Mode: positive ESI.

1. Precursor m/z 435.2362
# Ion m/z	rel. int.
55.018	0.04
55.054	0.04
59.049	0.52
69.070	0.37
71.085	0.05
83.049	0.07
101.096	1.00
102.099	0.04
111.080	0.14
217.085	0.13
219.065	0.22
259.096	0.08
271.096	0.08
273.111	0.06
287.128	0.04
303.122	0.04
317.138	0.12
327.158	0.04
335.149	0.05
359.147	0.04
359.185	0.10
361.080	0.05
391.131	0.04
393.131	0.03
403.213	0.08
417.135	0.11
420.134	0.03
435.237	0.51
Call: Tentative formulas, best first: C24H35O7+ 0.56. If right, neutral C24H34O7, [M+H]+. If C24H35O7+: assigned ions: 359.185 C21H27O5+, 335.149 C18H23O6+, 317.138 C18H21O5+, 273.111 C16H17O4+, 259.096 C15H15O4+, 219.065 C12H11O4+, 217.085 C13H13O3+, 111.080 C7H11O+, 101.096 C6H13O+, 83.049 C5H7O+, 71.085 C5H11+, 69.070 C5H9+, 59.049 C3H7O+, 55.054 C4H7+. Retention 320 s.

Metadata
Organism or sample type: Alternaria
Acquired on: Q Exactive
Extract: ethyl acetate
Time: 3 weeks
Method: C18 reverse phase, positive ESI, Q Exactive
Material: fungal culture extract
Title: Chemical and Genetic Fungal Diversity
Tags: LCMS, ALTERNARIA
MassIVE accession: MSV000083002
